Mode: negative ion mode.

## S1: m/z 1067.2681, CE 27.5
**High, >33%** 285.0407 [C15H9O6-],461.0731 [C21H17O12-]
**Low, <8%** 85.0296,95.0141,99.0090,113.0246,117.0347,145.0297,171.0455,175.0250,185.0611,187.0401,213.0559 [C13H9O3-],215.0355,229.0509,239.0350,241.0507,255.0310,257.0456,283.0249,284.0331,286.0443,462.0773
Call: Best ion formula, uncertain: C50H51O26-. Estimated probability 0.84.

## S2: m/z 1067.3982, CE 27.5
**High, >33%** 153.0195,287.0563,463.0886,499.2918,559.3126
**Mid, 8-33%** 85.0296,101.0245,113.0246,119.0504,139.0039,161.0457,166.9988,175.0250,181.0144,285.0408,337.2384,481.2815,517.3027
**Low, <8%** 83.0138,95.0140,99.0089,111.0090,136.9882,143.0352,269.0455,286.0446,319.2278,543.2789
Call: Small ions: 161.0457 C6H9O5-, 143.0352 C6H7O4-, 113.0246 C5H5O3-, 111.0090 C5H3O3-, 101.0245 C4H5O3-, 99.0089 C4H3O3-, 95.0140 C5H3O2-, 85.0296 C4H5O2-. Commonly read as 113.0246 (hexuronic acid or hexose fragment), though other structures fit.

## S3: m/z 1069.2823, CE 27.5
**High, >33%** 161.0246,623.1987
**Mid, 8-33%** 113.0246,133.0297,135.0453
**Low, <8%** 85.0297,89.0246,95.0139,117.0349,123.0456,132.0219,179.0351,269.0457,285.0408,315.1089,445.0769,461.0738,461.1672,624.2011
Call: Small ions: 113.0246 C5H5O3-, 85.0297 C4H5O2-.

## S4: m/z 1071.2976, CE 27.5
**High, >33%** 161.0245 [C9H5O3-],623.1982 [C29H35O15-]
**Mid, 8-33%** 113.0246 [C5H5O3-],133.0297 [C8H5O2-],135.0453 [C8H7O2-]
**Low, <8%** 85.0295 [C4H5O2-],89.0247,95.0139,119.0503,123.0455,132.0217,151.0040,175.0250,179.0352 [C9H7O4-],271.0609,285.0410,286.0441,297.0042,315.1089,375.1445,447.0915,461.1672 [C20H29O12-],624.2010
Call: Best ion formula, uncertain: C50H55O26-. Estimated probability 0.51.

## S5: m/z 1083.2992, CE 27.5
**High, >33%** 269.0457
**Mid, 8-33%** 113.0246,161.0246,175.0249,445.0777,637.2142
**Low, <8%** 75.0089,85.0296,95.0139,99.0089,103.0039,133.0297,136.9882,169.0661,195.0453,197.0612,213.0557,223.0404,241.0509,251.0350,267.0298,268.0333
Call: Small ions: 113.0246 C5H5O3-, 85.0296 C4H5O2-. Commonly read as 113.0246 (hexuronic acid or hexose fragment), though other structures fit.

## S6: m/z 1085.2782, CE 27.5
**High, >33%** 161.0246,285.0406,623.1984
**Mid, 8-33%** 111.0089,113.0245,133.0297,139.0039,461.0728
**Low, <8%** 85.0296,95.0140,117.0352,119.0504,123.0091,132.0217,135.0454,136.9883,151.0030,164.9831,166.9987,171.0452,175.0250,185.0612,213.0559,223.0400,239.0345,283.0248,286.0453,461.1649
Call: Small ions: 113.0245 C5H5O3-, 111.0089 C5H3O3-, 85.0296 C4H5O2-.

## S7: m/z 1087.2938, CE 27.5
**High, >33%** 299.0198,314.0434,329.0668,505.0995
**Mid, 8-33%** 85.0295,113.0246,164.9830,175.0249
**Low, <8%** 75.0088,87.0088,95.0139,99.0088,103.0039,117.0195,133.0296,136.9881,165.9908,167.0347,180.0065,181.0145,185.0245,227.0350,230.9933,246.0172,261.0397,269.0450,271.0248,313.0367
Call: Small ions: 113.0246 C5H5O3-, 85.0295 C4H5O2-. Commonly read as 113.0246 (hexuronic acid or hexose fragment), though other structures fit.

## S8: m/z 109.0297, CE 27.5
**High, >33%** 109.0296 [precursor]
**Low, <8%** 64.0067,65.0397 [C5H5- (loss of CO2)],66.0349,81.0347 [C5H5O- (loss of CO)],91.0191
Call: [M-H]- of C6H6O2; best candidate, uncertain: Catechol, Oc1ccccc1O. Likely class: Phenols. Estimated probability 0.68.
Ranked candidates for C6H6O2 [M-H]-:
  Catechol, Oc1ccccc1O 68%
  2-Cyclohexene-1,4-dione, O=C1C=CC(=O)CC1 14%
  cyclopenta-2,4-dien-1-ylidenemethanediol, OC(O)=C1C=CC=C1 5%
  other 13%

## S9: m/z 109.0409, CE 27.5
**High, >33%** 81.0459 [C4H5N2- (loss of CO)],109.0409 [precursor]
**Mid, 8-33%** 66.0350 [C4H4N- (loss of HNCO)],68.0142 [C3H2NO- (loss of C2H3N)],80.0381 [C4H4N2-•],95.0251 [C4H3N2O- (loss of CH2)],97.0409,107.0254
**Low, <8%** 64.0067,67.0301 [C3H3N2- (loss of C2H2O)],79.0302,81.0220,82.0301 [C4H4NO- (loss of HCN)],82.0492
Call: [M-H]- of C5H6N2O; best candidate, uncertain: Imidazole-4-acetaldehyde, O=CCc1c[nH]cn1. Estimated probability 0.53.
Ranked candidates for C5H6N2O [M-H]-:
  Imidazole-4-acetaldehyde, O=CCc1c[nH]cn1 53%
  2-methyl-1H-imidazole-5-carbaldehyde, Cc1ncc(C=O)[nH]1 7%
  2-(1H-imidazol-2-yl)ethenol, OC=Cc1ncc[nH]1 3%
  other 37%

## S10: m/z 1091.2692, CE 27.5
**High, >33%** 239.0350,267.0300,282.0535 [C16H10O5-•],297.0769 [C17H13O5-]
**Low, <8%** 92.9982,120.9932,136.9881,145.0291,171.0453 [C11H7O2-],195.0451,211.0407,268.0331,298.0794
Call: Best ion formula, uncertain: C52H51O26-. Estimated probability 0.71.
Ranked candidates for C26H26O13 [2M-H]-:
  6''-O-Malonylwistin, COc1ccc(-c2coc3cc(OC4OC(COC(=O)CC(=O)O)C(O)C(O)C4O)c(OC)cc3c2=O)cc1 30%
  other 70%

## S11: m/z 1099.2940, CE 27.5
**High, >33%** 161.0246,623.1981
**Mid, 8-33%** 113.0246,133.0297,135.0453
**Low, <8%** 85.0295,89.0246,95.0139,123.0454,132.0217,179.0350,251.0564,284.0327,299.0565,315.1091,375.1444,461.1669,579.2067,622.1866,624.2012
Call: Small ions: 113.0246 C5H5O3-, 85.0295 C4H5O2-.

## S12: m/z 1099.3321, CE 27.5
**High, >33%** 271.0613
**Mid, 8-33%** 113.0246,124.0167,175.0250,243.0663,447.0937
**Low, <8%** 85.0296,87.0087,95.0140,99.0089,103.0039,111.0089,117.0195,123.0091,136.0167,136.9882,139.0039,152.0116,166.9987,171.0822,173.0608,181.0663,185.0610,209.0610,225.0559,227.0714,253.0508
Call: Small ions: 113.0246 C5H5O3-, 85.0296 C4H5O2-. Commonly read as 113.0246 (hexuronic acid or hexose fragment), though other structures fit.

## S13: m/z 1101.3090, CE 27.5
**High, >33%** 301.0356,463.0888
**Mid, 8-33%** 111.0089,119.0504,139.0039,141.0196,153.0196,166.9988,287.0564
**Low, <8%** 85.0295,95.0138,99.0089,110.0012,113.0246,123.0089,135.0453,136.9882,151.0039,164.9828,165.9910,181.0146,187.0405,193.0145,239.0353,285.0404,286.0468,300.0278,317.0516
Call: Small ions: 141.0196 C6H5O4-, 111.0089 C5H3O3-.

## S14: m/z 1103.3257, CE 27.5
**High, >33%** 133.0297 [C8H5O2-],161.0246 [C9H5O3-],623.1982 [C29H35O15-]
**Mid, 8-33%** 113.0245 [C5H5O3-],135.0453 [C8H7O2-],301.0355 [C15H9O7-]
**Low, <8%** 85.0296 [C4H5O2-],89.0248,95.0140,111.0088,123.0451,132.0220,134.0370,139.0036,162.0287,179.0352 [C9H7O4-],302.0388,303.0463,315.1087,461.1661 [C20H29O12-],477.0662,478.0694,479.0820 [C21H19O13-],622.1870,624.2009
Call: Best ion formula, uncertain: C51H59O27-. Estimated probability 0.80.

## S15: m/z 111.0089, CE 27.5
**High, >33%** 67.0190 [C4H3O- (loss of CO2)],78.9591,83.0139 [C4H3O2- (loss of CO)],111.0089 [precursor]
**Mid, 8-33%** 55.0188 [C3H3O- (loss of C2O2)]
**Low, <8%** 68.0224,71.0138,79.9575,84.0173
Call: C5H3O3-; most likely C5H4O3 as [M-H]-. No structure assigned. Estimated probability 1.00.
Ranked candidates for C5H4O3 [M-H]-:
  3-hydroxy-2H-pyran-2-one, O=c1occcc1O 30%
  5-hydroxyfuran-2-carbaldehyde, O=Cc1ccc(O)o1 11%
  3-hydroxyfuran-2-carbaldehyde, O=Cc1occc1O 6%
  5-hydroxypyran-2-one, O=c1ccc(O)co1 5%
  5-hydroxycyclopent-3-ene-1,2-dione, O=C1C=CC(O)C1=O (in silico) 3%
  other 45%

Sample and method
Source given for the study: Scutellaria barbata
Mass spectrometer: Q Exactive
Data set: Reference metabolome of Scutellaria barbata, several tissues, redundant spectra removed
